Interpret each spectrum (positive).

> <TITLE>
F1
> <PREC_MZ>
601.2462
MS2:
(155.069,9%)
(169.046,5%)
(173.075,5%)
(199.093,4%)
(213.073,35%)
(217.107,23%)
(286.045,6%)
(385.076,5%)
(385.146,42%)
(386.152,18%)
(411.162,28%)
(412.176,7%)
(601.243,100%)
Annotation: C26H42NaO14+; most likely C26H42O14 as [M+Na]+. No structure assigned. (p = 0.79). RT = 3.0 min.
Peaks: 155.069 = C8H11O3+ | 169.046 = C6H10NaO4+ | 199.093 = C8H16NaO4+ | 213.073 = C8H14NaO5+ | 217.107 = C10H17O5+ | 601.243 = C26H42NaO14+ precursor

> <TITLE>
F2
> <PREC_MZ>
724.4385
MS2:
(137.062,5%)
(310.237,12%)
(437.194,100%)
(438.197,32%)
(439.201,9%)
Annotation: Formula candidates: C35H67NO12P+ (score 0.44, explains 91%). RT = 3.8 min

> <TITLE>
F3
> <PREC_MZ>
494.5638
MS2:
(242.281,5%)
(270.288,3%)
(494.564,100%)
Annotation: Ion formula probably C34H72N+. A better scan would help confirm this. RT = 12.0 min

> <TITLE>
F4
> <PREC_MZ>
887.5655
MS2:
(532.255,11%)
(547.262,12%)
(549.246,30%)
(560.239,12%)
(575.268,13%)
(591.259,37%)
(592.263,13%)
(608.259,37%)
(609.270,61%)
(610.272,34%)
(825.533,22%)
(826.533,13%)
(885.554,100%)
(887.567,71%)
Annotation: Ion formula probably C55H75N4O6+. This spectrum alone may not be enough to confirm it. (p = 0.53). RT = 10.9 min.
Peaks: 549.246 = C33H33N4O4+ | 560.239 = C36H34NO5+ | 575.268 = C37H37NO5+• | 591.259 = C35H35N4O5+ | 608.259 = C35H36N4O6+• | 609.270 = C35H37N4O6+ | 826.533 = C53H70N4O4+• | 887.567 = C55H75N4O6+ precursor

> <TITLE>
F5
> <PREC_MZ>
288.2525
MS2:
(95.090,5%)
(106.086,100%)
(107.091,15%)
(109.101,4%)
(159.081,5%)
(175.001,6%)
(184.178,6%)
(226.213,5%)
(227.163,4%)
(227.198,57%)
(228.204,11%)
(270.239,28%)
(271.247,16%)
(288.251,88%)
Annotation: Ion formula probably C16H34NO3+. This spectrum alone may not be enough to confirm it. RT = 3.8 min

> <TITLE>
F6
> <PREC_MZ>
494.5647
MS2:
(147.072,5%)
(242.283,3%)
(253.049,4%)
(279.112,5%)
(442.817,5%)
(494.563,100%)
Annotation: Ion formula probably C34H72N+. RT = 10.4 min

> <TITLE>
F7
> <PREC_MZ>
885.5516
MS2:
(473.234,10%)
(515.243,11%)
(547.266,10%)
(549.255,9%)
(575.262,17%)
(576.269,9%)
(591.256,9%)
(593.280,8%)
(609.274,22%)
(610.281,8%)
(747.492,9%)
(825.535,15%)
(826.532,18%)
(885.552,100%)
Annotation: Ion formula probably C55H73N4O6+. (p = 0.58). RT = 10.5 min.
Peaks: 575.262 = C35H35N4O4+ | 576.269 = C35H36N4O4+• | 591.256 = C35H35N4O5+ | 610.281 = C40H38N2O4+• | 747.492 = C50H67O5+ | 826.532 = C53H70N4O4+• | 885.552 = C55H73N4O6+ precursor
Candidates for C55H72N4O6 [M+H]+, with the chance of each: CC=C1c2cc3[nH]c4c(c3C)C(=O)C(C(=O)OC)=c4c3nc(cc4[nH]c(cc(n2)C1C)c(=C(C)O)c4C)C(C)C3CCC(=O)OCC=C(C)CCCC(C)CCCC(C)CCC=C(C)C: 0.12 | CCC1c2cc3[nH]c4c(c3C)C(=O)C(C(=O)OC)=c4c3nc(cc4[nH]c(cc(n2)C1C)c(=C(C)O)c4C)C(C)C3CCC(=O)OCC=C(C)CCCC(C)CCC=C(C)CCC=C(C)C: 0.10 | CC=C1c2cc3[nH]c4c(c5nc(cc6[nH]c(cc(n2)C1C)c(C(C)=O)c6C)C(C)C5CCC(=O)OCC=C(C)CCCC(C)CCCC(C)CCC=C(C)C)C(C(=O)OC)=C(O)c4c3C: 0.05 | other: 0.73

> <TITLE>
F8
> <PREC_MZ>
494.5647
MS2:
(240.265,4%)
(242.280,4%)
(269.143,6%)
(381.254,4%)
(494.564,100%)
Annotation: Ion formula probably C34H72N+. RT = 10.9 min

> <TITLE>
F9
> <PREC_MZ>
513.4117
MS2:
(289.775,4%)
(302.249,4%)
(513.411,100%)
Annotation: The ion is C28H58NaO6+. This ion alone may not settle the call. RT = 9.6 min

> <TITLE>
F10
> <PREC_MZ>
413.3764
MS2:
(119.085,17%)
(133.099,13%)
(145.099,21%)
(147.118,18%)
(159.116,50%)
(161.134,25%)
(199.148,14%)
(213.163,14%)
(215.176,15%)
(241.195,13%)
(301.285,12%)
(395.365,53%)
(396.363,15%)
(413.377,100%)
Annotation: The ion is C29H49O+. RT = 8.6 min

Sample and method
Organism: Alcyonacea (coral)
Instrument: maXis 4G
Preparation in this study: Extracts analysed on a maXis 4G Q-TOF mass spectrometer.
Material: coral extract
Method: maXis 4G, LC-MS/MS
Data set: SIO coral
